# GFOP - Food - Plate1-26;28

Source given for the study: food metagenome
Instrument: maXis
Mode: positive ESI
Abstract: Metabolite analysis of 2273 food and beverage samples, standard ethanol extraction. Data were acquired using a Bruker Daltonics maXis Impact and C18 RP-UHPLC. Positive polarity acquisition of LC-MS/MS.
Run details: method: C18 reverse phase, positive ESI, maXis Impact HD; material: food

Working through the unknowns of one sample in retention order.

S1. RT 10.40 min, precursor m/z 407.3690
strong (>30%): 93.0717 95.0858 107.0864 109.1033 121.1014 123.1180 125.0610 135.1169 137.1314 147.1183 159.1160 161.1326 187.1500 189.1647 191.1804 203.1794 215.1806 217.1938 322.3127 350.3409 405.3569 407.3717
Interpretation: Ion formula C30H47+; adduct and structure open. This scan alone may not settle the call. Confidence 0.95.
Assigned peaks: m/z 93.0717 C7H9+; m/z 95.0858 C7H11+; m/z 107.0864 C8H11+; m/z 121.1014 C9H13+; m/z 123.1180 C9H15+; m/z 135.1169 C10H15+; m/z 137.1314 C10H17+; m/z 147.1183 C11H15+; m/z 159.1160 C12H15+; m/z 161.1326 C12H17+; m/z 187.1500 C14H19+; m/z 189.1647 C14H21+; m/z 191.1804 C14H23+; m/z 203.1794 C15H23+; m/z 215.1806 C16H23+; m/z 217.1938 C16H25+; m/z 407.3717 C30H47+ (precursor)

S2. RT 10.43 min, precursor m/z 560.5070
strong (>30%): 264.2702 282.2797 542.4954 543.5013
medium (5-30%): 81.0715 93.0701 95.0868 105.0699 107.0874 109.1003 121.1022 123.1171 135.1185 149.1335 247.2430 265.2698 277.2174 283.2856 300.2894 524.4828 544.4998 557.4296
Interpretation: C36H66NO3+; most likely C36H65NO3 as [M+H]+. No structure assigned. Confidence 0.77.
Assigned peaks: m/z 81.0715 C6H9+; m/z 93.0701 C7H9+; m/z 95.0868 C7H11+; m/z 105.0699 C8H9+; m/z 107.0874 C8H11+; m/z 109.1003 C8H13+; m/z 121.1022 C9H13+; m/z 123.1171 C9H15+; m/z 135.1185 C10H15+; m/z 149.1335 C11H17+; m/z 247.2430 C18H31+; m/z 264.2702 C18H34N+; m/z 277.2174 C18H29O2+; m/z 282.2797 C18H36NO+; m/z 300.2894 C18H38NO2+; m/z 524.4828 C36H62NO+ (2 H2O lost); m/z 542.4954 C36H64NO2+ (H2O lost)

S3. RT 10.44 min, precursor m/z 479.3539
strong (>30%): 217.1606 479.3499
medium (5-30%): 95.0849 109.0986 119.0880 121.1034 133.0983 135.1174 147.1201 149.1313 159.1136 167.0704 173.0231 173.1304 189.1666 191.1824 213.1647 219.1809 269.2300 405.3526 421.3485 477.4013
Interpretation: Best ion formula, uncertain: C32H47O3+. Confidence 0.52.
Assigned peaks: m/z 95.0849 C7H11+; m/z 135.1174 C10H15+; m/z 149.1313 C11H17+; m/z 167.0704 C9H11O3+; m/z 213.1647 C16H21+; m/z 217.1606 C15H21O+; m/z 405.3526 C30H45+ (C2H2O3 lost); m/z 421.3485 C30H45O+ (C2H2O2 lost); m/z 479.3499 C32H47O3+ (precursor)

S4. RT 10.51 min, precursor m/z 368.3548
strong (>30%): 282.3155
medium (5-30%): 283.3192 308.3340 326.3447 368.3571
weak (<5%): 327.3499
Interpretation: C23H46NO2+; most likely C23H45NO2 as [M+H]+. No structure assigned. Confidence 0.74.
Assigned peaks: m/z 282.3155 C19H40N+ (C4H6O2 lost); m/z 308.3340 C21H42N+ (C2H4O2 lost); m/z 326.3447 C21H44NO+ (C2H2O lost)

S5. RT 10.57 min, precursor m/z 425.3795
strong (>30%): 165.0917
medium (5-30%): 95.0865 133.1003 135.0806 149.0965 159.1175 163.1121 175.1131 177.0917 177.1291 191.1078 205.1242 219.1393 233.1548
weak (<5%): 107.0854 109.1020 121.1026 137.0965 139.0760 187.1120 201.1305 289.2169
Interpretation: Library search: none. No confident formula. By mass alone: 159.1175 C12H15+, 95.0865 C7H11+.

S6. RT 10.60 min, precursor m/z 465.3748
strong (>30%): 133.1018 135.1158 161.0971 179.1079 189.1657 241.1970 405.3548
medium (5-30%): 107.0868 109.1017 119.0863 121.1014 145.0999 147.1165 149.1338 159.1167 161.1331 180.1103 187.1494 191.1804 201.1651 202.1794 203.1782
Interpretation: Best ion formula, uncertain: C32H49O2+. Confidence 0.54.
Assigned peaks: m/z 107.0868 C8H11+; m/z 109.1017 C8H13+; m/z 119.0863 C9H11+; m/z 121.1014 C9H13+; m/z 133.1018 C10H13+; m/z 135.1158 C10H15+; m/z 145.0999 C11H13+; m/z 147.1165 C11H15+; m/z 149.1338 C11H17+; m/z 159.1167 C12H15+; m/z 161.0971 C11H13O+; m/z 161.1331 C12H17+; m/z 179.1079 C11H15O2+; m/z 187.1494 C14H19+; m/z 189.1657 C14H21+; m/z 191.1804 C14H23+; m/z 201.1651 C15H21+; m/z 203.1782 C15H23+; m/z 241.1970 C18H25+; m/z 405.3548 C30H45+ (C2H4O2 lost)

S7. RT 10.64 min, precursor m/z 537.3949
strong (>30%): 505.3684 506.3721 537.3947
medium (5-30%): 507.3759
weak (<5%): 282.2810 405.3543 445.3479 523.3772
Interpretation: Best ion formula, uncertain: C33H54NaO4+. Confidence 0.62.
Assigned peaks: m/z 505.3684 C32H50NaO3+ (CH4O lost); m/z 537.3947 C33H54NaO4+ (precursor)

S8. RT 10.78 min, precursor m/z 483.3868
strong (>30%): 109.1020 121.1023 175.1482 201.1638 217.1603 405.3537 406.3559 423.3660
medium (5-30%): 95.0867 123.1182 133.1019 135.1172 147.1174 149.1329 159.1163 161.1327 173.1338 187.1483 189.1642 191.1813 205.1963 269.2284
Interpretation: C32H51O3+; most likely C32H50O3 as [M+H]+. No structure assigned. Confidence 0.82.
Assigned peaks: m/z 95.0867 C7H11+; m/z 109.1020 C8H13+; m/z 121.1023 C9H13+; m/z 123.1182 C9H15+; m/z 133.1019 C10H13+; m/z 135.1172 C10H15+; m/z 147.1174 C11H15+; m/z 149.1329 C11H17+; m/z 159.1163 C12H15+; m/z 161.1327 C12H17+; m/z 173.1338 C13H17+; m/z 175.1482 C13H19+; m/z 187.1483 C14H19+; m/z 189.1642 C14H21+; m/z 191.1813 C14H23+; m/z 201.1638 C15H21+; m/z 205.1963 C15H25+; m/z 217.1603 C15H21O+; m/z 269.2284 C20H29+; m/z 405.3537 C30H45+ (C2H6O3 lost); m/z 423.3660 C30H47O+ (C2H4O2 lost)

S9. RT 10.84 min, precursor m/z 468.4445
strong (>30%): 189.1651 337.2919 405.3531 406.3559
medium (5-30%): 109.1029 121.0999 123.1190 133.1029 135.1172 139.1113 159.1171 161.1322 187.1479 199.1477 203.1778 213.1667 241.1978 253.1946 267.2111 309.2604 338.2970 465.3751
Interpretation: Best ion formula, uncertain: C29H58NO3+. This spectrum alone may not be enough to confirm it. Confidence 0.71.
Assigned peaks: m/z 109.1029 C8H13+; m/z 121.0999 C9H13+; m/z 133.1029 C10H13+; m/z 135.1172 C10H15+; m/z 139.1113 C9H15O+; m/z 159.1171 C12H15+; m/z 161.1322 C12H17+; m/z 187.1479 C14H19+; m/z 189.1651 C14H21+; m/z 199.1477 C15H19+; m/z 203.1778 C15H23+; m/z 241.1978 C18H25+

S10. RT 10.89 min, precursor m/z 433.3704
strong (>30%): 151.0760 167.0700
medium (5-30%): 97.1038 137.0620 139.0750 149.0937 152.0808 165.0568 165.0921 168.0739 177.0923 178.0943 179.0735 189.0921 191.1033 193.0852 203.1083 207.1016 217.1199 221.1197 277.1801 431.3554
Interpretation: Best ion formula, uncertain: C28H49O3+. Confidence 0.56.
Assigned peaks: m/z 139.0750 C8H11O2+; m/z 151.0760 C9H11O2+; m/z 165.0921 C10H13O2+; m/z 167.0700 C9H11O3+; m/z 177.0923 C11H13O2+; m/z 189.0921 C12H13O2+; m/z 193.0852 C11H13O3+; m/z 203.1083 C13H15O2+; m/z 207.1016 C12H15O3+; m/z 221.1197 C13H17O3+; m/z 277.1801 C17H25O3+
Ranked candidates for C28H48O3 [M+H]+: Cc1c(C)c2c(c(O)c1O)CCC(C)(CCCC(C)CCCC(C)CCCC(C)C)O2: 15%; COc1cc2c(c(C)c1O)OC(C)(CCCC(C)CCCC(C)CCCC(C)C)CC2: 8%; other: 77%

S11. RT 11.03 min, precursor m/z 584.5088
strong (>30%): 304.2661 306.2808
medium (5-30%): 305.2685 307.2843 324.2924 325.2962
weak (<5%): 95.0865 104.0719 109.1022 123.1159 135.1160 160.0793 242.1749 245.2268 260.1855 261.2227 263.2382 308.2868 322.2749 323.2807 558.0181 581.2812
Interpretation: C38H66NO3+; most likely C38H65NO3 as [M+H]+. No structure assigned. Confidence 0.84.
Assigned peaks: m/z 304.2661 C20H34NO+; m/z 306.2808 C20H36NO+; m/z 322.2749 C20H36NO2+; m/z 324.2924 C20H38NO2+
Ranked candidates for C38H65NO3 [M+H]+: CCC=CCC=CCC=CCCCCCCCC(=O)NCCOC(=O)CCCCCCCC=CCC=CCCCCC (in silico): 11%; other: 89%

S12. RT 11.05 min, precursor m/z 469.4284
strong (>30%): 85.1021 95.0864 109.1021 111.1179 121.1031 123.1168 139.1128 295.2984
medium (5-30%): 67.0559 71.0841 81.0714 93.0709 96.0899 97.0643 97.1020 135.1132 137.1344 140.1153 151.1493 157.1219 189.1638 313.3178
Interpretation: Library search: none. Formula candidates: C29H57O4+ (score 0.52, explains 90%). The first would be C29H56O4 as [M+H]+. Under C29H57O4+: fragment formulas: 295.2984 C20H39O+, 189.1638 C14H21+, 157.1219 C9H17O2+, 151.1493 C11H19+, 139.1128 C9H15O+, 137.1344 C10H17+, 123.1168 C9H15+, 121.1031 C9H13+, 111.1179 C8H15+, 109.1021 C8H13+, 97.1020 C7H13+, 97.0643 C6H9O+, 95.0864 C7H11+, 93.0709 C7H9+, 85.1021 C6H13+, 81.0714 C6H9+, 71.0841 C5H11+, 67.0559 C5H7+.

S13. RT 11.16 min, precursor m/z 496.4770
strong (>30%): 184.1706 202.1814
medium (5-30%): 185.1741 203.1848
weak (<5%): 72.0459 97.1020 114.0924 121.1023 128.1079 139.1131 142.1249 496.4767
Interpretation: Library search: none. Formula candidates: C31H62NO3+ (score 0.37, explains 78%).

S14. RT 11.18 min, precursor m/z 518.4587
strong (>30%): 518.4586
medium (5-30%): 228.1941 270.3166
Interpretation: Best ion formula, uncertain: C33H60NO3+. Another ion of the same compound would help confirm this. Confidence 0.86.
Assigned peaks: m/z 228.1941 C13H26NO2+; m/z 270.3166 C18H40N+; m/z 518.4586 C33H60NO3+ (precursor)

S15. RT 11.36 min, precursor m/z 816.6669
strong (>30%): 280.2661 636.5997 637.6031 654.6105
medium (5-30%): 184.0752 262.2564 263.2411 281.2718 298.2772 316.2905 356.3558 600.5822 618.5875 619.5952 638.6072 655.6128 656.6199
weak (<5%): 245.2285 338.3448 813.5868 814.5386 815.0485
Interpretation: Tentatively the lipid HexCer 40:1;O4 (C46H89NO10, [M+H]+). Confidence 0.67.
Assigned peaks: m/z 184.0752 C12H10NO+; m/z 245.2285 C18H29+; m/z 280.2661 C18H34NO+; m/z 298.2772 C18H36NO2+; m/z 356.3558 C22H46NO2+; m/z 618.5875 C40H76NO3+; m/z 636.5997 C40H78NO4+; m/z 654.6105 C40H80NO5+; m/z 656.6199 C40H82NO5+

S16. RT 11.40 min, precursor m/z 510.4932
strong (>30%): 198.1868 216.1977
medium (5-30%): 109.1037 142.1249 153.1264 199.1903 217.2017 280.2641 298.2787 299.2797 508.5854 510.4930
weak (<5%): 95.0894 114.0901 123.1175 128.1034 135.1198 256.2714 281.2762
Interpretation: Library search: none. Formula candidates: C32H64NO3+ (score 0.34, explains 56%).

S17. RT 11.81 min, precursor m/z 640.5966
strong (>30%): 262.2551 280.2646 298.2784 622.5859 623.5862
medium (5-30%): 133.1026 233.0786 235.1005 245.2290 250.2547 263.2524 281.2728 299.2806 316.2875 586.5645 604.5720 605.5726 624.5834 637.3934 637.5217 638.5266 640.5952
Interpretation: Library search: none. No confident formula. Losses from the precursor: H2O to 622.5859, 2 H2O to 604.5720.

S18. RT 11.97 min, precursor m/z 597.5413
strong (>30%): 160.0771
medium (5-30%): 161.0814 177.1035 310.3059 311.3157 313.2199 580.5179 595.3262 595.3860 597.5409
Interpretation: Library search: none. Formula candidates: C38H69N4O+ (score 0.23, explains 77%).

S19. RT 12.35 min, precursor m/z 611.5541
strong (>30%): 160.0769
medium (5-30%): 161.0795 177.1028 594.5328 611.5555
weak (<5%): 159.0680 175.0883 178.1071 595.5368 609.3655
Interpretation: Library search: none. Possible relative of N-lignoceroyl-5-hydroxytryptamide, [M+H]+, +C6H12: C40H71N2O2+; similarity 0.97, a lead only. No confident formula.

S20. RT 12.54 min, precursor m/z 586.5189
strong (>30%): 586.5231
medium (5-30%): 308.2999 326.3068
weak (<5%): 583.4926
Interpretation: Ion formula C36H69NNaO3+; adduct and structure open. Another ion of the same compound would help confirm this.

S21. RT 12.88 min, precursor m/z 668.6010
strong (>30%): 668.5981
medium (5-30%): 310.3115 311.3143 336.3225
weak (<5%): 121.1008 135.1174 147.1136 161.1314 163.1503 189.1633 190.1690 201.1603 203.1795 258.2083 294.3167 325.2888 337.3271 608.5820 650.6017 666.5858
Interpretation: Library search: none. No confident formula. Losses from the precursor: C2H4O2 to 608.5820. By mass alone: 135.1174 C10H15+.
